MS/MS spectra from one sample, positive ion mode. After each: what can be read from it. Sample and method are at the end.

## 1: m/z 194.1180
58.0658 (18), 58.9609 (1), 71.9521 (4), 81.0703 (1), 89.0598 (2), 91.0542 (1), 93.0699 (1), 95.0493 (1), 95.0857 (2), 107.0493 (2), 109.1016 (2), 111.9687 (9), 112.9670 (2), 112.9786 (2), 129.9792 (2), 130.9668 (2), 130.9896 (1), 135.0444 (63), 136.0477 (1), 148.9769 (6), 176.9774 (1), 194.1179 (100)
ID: Tentatively (4-carboxyphenyl)methyl-trimethylazanium, C[N+](C)(C)Cc1ccc(C(=O)O)cc1 (C11H16NO2, [M]+). Observed at 5.8 min.
Structure candidates for C11H16NO2 [M]+, most likely first: (4-carboxyphenyl)methyl-trimethylazanium, C[N+](C)(C)Cc1ccc(C(=O)O)cc1: 0.56; (3-carboxyphenyl)methyl-trimethylazanium, C[N+](C)(C)Cc1cccc(C(=O)O)c1: 0.06; other: 0.38
Peak formulas, by exact mass: m/z 194.1179 precursor; m/z 135.0444 C8H7O2+; m/z 58.0658 C3H8N+

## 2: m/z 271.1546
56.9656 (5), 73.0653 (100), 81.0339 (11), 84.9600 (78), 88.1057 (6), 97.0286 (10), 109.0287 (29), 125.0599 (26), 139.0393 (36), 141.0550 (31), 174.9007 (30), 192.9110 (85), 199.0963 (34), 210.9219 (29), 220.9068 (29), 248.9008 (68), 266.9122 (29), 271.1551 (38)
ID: Best ion formula, uncertain: C15H19N4O+. The call may need more than this one scan. Some main peaks are unassigned, so the spectrum may be mixed. Observed at 5.8 min.

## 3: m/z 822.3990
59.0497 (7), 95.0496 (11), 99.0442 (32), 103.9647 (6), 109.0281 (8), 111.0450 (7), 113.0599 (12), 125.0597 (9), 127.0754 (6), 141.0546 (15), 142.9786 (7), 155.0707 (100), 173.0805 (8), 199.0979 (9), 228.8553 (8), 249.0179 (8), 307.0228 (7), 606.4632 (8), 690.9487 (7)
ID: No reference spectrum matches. No formula scored well. By mass alone: 155.0707 C8H11O3+, 113.0599 C6H9O2+, 111.0450 C6H7O2+, 99.0442 C5H7O2+, 95.0496 C6H7O+, 59.0497 C3H7O+. Observed at 5.8 min.

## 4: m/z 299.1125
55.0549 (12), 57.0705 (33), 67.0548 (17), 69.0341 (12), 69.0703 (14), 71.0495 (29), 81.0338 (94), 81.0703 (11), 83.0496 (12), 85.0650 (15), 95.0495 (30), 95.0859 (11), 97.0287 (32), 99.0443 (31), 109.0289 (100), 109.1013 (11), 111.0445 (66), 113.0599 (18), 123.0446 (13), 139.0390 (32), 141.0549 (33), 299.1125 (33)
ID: Best ion formula, uncertain: C14H19O7+. Observed at 5.8 min.
Peak formulas, by exact mass: m/z 299.1125 precursor; m/z 141.0549 C7H9O3+; m/z 139.0390 C7H7O3+; m/z 123.0446 C7H7O2+; m/z 113.0599 C6H9O2+; m/z 111.0445 C6H7O2+; m/z 109.1013 C8H13+; m/z 109.0289 C6H5O2+; m/z 99.0443 C5H7O2+; m/z 97.0287 C5H5O2+; m/z 95.0859 C7H11+; m/z 95.0495 C6H7O+; m/z 85.0650 C5H9O+; m/z 83.0496 C5H7O+; m/z 81.0703 C6H9+; m/z 81.0338 C5H5O+; m/z 71.0495 C4H7O+; m/z 69.0703 C5H9+; m/z 69.0341 C4H5O+; m/z 67.0548 C5H7+; m/z 57.0705 C4H9+; m/z 55.0549 C4H7+

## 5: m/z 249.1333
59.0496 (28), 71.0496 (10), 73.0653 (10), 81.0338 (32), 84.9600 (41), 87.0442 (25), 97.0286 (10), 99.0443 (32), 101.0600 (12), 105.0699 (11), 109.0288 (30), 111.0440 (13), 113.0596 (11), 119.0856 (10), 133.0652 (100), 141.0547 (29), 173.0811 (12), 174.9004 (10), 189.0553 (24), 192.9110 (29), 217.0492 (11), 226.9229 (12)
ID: Best ion formula, uncertain: C11H21O6+. Observed at 5.8 min.
Structure candidates for C11H20O6 [M+H]+, most likely first: CCOC(=O)C(C)(O)C(O)C1COC(C)(C)O1: 0.38; other: 0.62
Peak formulas, by exact mass: m/z 173.0811 C8H13O4+; m/z 133.0652 C9H9O+; m/z 119.0856 C9H11+; m/z 113.0596 C6H9O2+; m/z 111.0440 C6H7O2+; m/z 109.0288 C6H5O2+; m/z 105.0699 C8H9+; m/z 101.0600 C5H9O2+; m/z 99.0443 C5H7O2+; m/z 97.0286 C5H5O2+; m/z 87.0442 C4H7O2+; m/z 81.0338 C5H5O+; m/z 73.0653 C4H9O+; m/z 71.0496 C4H7O+; m/z 59.0496 C3H7O+

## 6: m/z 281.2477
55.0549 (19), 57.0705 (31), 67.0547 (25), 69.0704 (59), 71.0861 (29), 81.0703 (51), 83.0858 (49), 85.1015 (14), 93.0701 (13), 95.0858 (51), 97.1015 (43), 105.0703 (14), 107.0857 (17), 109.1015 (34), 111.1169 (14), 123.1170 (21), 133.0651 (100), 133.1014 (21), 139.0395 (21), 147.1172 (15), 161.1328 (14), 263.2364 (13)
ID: Composition C18H33O2+; not identified further. Observed at 5.8 min.
Peak formulas, by exact mass: m/z 263.2364 C18H31O+; m/z 147.1172 C11H15+; m/z 133.1014 C10H13+; m/z 123.1170 C9H15+; m/z 111.1169 C8H15+; m/z 109.1015 C8H13+; m/z 107.0857 C8H11+; m/z 105.0703 C8H9+; m/z 97.1015 C7H13+; m/z 95.0858 C7H11+; m/z 93.0701 C7H9+; m/z 85.1015 C6H13+; m/z 83.0858 C6H11+; m/z 81.0703 C6H9+; m/z 71.0861 C5H11+; m/z 69.0704 C5H9+; m/z 67.0547 C5H7+; m/z 57.0705 C4H9+; m/z 55.0549 C4H7+

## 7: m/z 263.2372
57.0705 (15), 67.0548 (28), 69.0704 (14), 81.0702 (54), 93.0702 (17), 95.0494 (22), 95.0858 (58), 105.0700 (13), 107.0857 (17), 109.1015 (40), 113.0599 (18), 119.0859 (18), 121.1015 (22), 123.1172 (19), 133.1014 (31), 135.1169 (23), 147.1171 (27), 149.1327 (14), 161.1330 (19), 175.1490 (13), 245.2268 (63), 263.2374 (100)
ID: Composition C18H31O+; not identified further. Likely class: Fatty Acyls. Observed at 5.8 min.
Peak formulas, by exact mass: m/z 263.2374 precursor; m/z 245.2268 C18H29+; m/z 175.1490 C13H19+; m/z 161.1330 C12H17+; m/z 149.1327 C11H17+; m/z 147.1171 C11H15+; m/z 135.1169 C10H15+; m/z 133.1014 C10H13+; m/z 123.1172 C9H15+; m/z 121.1015 C9H13+; m/z 119.0859 C9H11+; m/z 109.1015 C8H13+; m/z 107.0857 C8H11+; m/z 105.0700 C8H9+; m/z 95.0858 C7H11+; m/z 95.0494 C6H7O+; m/z 93.0702 C7H9+; m/z 81.0702 C6H9+; m/z 69.0704 C5H9+; m/z 67.0548 C5H7+; m/z 57.0705 C4H9+

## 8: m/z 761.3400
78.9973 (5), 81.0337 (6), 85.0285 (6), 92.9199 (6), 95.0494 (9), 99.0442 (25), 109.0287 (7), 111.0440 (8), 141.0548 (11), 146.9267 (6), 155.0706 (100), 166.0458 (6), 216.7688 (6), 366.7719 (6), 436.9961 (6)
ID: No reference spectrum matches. No formula scored well. By mass alone: 155.0706 C8H11O3+, 109.0287 C6H5O2+, 99.0442 C5H7O2+, 95.0494 C6H7O+, 85.0285 C4H5O2+, 81.0337 C5H5O+. Observed at 5.8 min.

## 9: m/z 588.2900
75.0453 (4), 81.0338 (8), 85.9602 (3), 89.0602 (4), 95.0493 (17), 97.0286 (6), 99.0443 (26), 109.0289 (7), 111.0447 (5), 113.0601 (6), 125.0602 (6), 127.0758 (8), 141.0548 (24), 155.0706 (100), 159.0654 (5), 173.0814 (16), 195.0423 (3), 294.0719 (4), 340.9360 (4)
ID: Best ion formula, uncertain: C24H46NO15+. Observed at 5.9 min.
Peak formulas, by exact mass: m/z 173.0814 C8H13O4+; m/z 159.0654 C7H11O4+; m/z 155.0706 C8H11O3+; m/z 141.0548 C7H9O3+; m/z 127.0758 C7H11O2+; m/z 125.0602 C7H9O2+; m/z 113.0601 C6H9O2+; m/z 111.0447 C6H7O2+; m/z 109.0289 C6H5O2+; m/z 99.0443 C5H7O2+; m/z 97.0286 C5H5O2+; m/z 95.0493 C6H7O+; m/z 89.0602 C4H9O2+; m/z 81.0338 C5H5O+

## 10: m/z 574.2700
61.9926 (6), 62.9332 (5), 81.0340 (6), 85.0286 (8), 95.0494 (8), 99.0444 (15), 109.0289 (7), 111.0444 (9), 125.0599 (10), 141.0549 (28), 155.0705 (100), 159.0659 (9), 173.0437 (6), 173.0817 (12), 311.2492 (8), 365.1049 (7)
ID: C23H44NO15+; most likely C23H40O15 as [M+NH4]+. No structure assigned. Observed at 5.9 min.
Peak formulas, by exact mass: m/z 173.0817 C8H13O4+; m/z 159.0659 C7H11O4+; m/z 155.0705 C8H11O3+; m/z 141.0549 C7H9O3+; m/z 125.0599 C7H9O2+; m/z 111.0444 C6H7O2+; m/z 109.0289 C6H5O2+; m/z 99.0444 C5H7O2+; m/z 95.0494 C6H7O+; m/z 85.0286 C4H5O2+; m/z 81.0340 C5H5O+

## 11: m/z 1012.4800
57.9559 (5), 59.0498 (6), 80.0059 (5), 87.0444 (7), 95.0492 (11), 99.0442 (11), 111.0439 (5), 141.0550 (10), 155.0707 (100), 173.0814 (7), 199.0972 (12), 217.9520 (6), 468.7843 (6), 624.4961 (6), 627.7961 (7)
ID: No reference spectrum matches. No formula scored well. By mass alone: 155.0707 C8H11O3+, 141.0550 C7H9O3+, 99.0442 C5H7O2+, 87.0444 C4H7O2+, 59.0498 C3H7O+. Observed at 5.9 min.

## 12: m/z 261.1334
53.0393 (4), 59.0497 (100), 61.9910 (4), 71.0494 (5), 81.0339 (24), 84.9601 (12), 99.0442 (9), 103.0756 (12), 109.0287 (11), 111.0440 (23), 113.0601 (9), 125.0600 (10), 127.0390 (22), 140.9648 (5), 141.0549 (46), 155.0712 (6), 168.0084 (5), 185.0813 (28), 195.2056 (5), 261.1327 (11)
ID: Best ion formula, uncertain: C12H21O6+. Observed at 5.9 min.
Peak formulas, by exact mass: m/z 261.1327 precursor; m/z 185.0813 C9H13O4+; m/z 155.0712 C8H11O3+; m/z 141.0549 C7H9O3+; m/z 127.0390 C6H7O3+; m/z 125.0600 C7H9O2+; m/z 113.0601 C6H9O2+; m/z 111.0440 C6H7O2+; m/z 109.0287 C6H5O2+; m/z 103.0756 C5H11O2+; m/z 99.0442 C5H7O2+; m/z 81.0339 C5H5O+; m/z 71.0494 C4H7O+; m/z 59.0497 C3H7O+

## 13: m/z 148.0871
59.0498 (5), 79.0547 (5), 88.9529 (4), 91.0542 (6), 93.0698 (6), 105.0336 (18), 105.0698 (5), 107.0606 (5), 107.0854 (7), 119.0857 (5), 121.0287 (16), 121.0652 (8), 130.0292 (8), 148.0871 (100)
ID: Best ion formula, uncertain: C8H10N3+. The call may need more than this one scan. Observed at 5.9 min.

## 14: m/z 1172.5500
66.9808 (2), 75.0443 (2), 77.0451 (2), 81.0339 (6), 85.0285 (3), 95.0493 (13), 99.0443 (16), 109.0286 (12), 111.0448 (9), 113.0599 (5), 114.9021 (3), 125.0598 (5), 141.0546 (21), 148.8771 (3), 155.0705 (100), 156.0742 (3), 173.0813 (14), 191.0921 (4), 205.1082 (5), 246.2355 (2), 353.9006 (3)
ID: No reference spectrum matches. No formula scored well. By mass alone: 111.0448 C6H7O2+, 109.0286 C6H5O2+, 99.0443 C5H7O2+, 95.0493 C6H7O+, 81.0339 C5H5O+. Observed at 5.9 min.

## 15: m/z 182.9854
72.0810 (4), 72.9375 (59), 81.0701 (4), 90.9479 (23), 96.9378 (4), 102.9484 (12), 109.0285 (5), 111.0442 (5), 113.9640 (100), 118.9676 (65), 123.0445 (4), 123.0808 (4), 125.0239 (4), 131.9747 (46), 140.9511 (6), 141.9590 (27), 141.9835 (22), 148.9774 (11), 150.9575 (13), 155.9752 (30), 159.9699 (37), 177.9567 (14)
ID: Likely inorganic or metal-containing ion. Observed at 5.9 min.

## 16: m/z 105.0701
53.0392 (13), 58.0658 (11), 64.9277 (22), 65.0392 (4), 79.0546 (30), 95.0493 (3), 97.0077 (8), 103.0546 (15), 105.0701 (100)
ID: Composition C8H9+; not identified further. Observed at 5.9 min.

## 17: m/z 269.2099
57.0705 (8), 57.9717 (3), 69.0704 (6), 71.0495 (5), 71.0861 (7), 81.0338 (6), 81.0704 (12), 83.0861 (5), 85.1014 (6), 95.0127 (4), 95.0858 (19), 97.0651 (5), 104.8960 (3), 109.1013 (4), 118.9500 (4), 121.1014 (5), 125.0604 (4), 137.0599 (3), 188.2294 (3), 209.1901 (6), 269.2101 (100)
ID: Best ion formula, uncertain: C14H30NaO3+. Another ion of the same compound would help confirm this. Observed at 5.9 min.
Peak formulas, by exact mass: m/z 269.2101 precursor; m/z 209.1901 C14H25O+; m/z 121.1014 C9H13+; m/z 109.1013 C8H13+; m/z 97.0651 C6H9O+; m/z 95.0858 C7H11+; m/z 85.1014 C6H13+; m/z 83.0861 C6H11+; m/z 81.0704 C6H9+; m/z 71.0861 C5H11+; m/z 71.0495 C4H7O+; m/z 69.0704 C5H9+; m/z 57.0705 C4H9+

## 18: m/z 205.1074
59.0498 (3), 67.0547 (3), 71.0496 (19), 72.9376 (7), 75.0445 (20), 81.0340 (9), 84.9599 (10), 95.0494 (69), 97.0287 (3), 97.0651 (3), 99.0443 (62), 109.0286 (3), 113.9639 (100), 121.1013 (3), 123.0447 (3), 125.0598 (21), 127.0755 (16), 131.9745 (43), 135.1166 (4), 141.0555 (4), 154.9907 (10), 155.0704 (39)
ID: Composition C9H17O5+; not identified further. A better scan would help confirm this. Observed at 5.9 min.
Peak formulas, by exact mass: m/z 155.0704 C8H11O3+; m/z 141.0555 C7H9O3+; m/z 127.0755 C7H11O2+; m/z 125.0598 C7H9O2+; m/z 99.0443 C5H7O2+; m/z 95.0494 C6H7O+; m/z 81.0340 C5H5O+; m/z 75.0445 C3H7O2+; m/z 71.0496 C4H7O+

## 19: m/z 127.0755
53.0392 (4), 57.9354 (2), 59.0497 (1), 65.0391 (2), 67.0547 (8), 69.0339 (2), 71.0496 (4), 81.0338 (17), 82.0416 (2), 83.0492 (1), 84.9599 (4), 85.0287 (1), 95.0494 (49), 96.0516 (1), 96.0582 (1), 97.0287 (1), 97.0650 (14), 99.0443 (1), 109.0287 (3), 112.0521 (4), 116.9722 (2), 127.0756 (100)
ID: C7H11O2+; most likely C7H10O2 as [M+H]+. No structure assigned. Observed at 6.0 min.
Peak formulas, by exact mass: m/z 127.0756 precursor; m/z 97.0650 C6H9O+; m/z 95.0494 C6H7O+; m/z 81.0338 C5H5O+; m/z 71.0496 C4H7O+; m/z 69.0339 C4H5O+; m/z 67.0547 C5H7+; m/z 65.0391 C5H5+; m/z 53.0392 C4H5+

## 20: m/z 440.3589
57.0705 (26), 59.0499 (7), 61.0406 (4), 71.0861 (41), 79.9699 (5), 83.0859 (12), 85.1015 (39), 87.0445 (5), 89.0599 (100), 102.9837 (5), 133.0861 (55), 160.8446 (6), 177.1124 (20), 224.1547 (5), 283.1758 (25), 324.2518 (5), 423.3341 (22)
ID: [M+NH4]+ of C22H46O7; a weak lead is CCCCCCCCCCOCCOCCOCCOCCOCCOCCO or something close to it. Likely class: Organooxygen compounds. Observed at 6.0 min.
Structure candidates for C22H46O7 [M+NH4]+, most likely first: CCCCCCCCCCOCCOCCOCCOCCOCCOCCO: 0.62; CC(C)CCCCCCCOCCOCCOCCOCCOCCOCCO: 0.06; other: 0.32
Peak formulas, by exact mass: m/z 423.3341 C22H47O7+; m/z 283.1758 C12H27O7+; m/z 177.1124 C8H17O4+; m/z 133.0861 C6H13O3+; m/z 89.0599 C4H9O2+; m/z 87.0445 C4H7O2+; m/z 85.1015 C6H13+; m/z 83.0859 C6H11+; m/z 71.0861 C5H11+; m/z 59.0499 C3H7O+; m/z 57.0705 C4H9+

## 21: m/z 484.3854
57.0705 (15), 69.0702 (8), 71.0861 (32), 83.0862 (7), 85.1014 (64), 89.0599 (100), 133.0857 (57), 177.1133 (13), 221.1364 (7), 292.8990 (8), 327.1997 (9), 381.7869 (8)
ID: [M+NH4]+ of C24H50O8; a weak lead is CCCCCCCCCCOCCOCCOCCOCCOCCOCCOCCO or something close to it. Likely class: Organooxygen compounds. Observed at 6.0 min.
Structure candidates for C24H50O8 [M+NH4]+, most likely first: CCCCCCCCCCOCCOCCOCCOCCOCCOCCOCCO: 0.65; other: 0.35
Peak formulas, by exact mass: m/z 177.1133 C8H17O4+; m/z 133.0857 C6H13O3+; m/z 89.0599 C4H9O2+; m/z 85.1014 C6H13+; m/z 83.0862 C6H11+; m/z 71.0861 C5H11+; m/z 69.0702 C5H9+; m/z 57.0705 C4H9+

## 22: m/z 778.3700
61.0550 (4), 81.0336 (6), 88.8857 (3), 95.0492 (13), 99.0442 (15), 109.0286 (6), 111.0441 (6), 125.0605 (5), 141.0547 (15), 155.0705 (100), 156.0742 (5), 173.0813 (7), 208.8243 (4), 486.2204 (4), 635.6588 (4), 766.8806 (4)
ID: Best ion formula, uncertain: C32H60NO20+. Observed at 6.0 min.
Peak formulas, by exact mass: m/z 173.0813 C8H13O4+; m/z 155.0705 C8H11O3+; m/z 141.0547 C7H9O3+; m/z 125.0605 C7H9O2+; m/z 111.0441 C6H7O2+; m/z 109.0286 C6H5O2+; m/z 99.0442 C5H7O2+; m/z 95.0492 C6H7O+; m/z 81.0336 C5H5O+

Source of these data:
Sample origin: Homo sapiens
Acquired on: Q Exactive
Material: saliva
Time: 16:00 h
Extract: 80% methanol
Data set: SEED - Saliva Dataset
Tags: saliva, human, SEED
Repository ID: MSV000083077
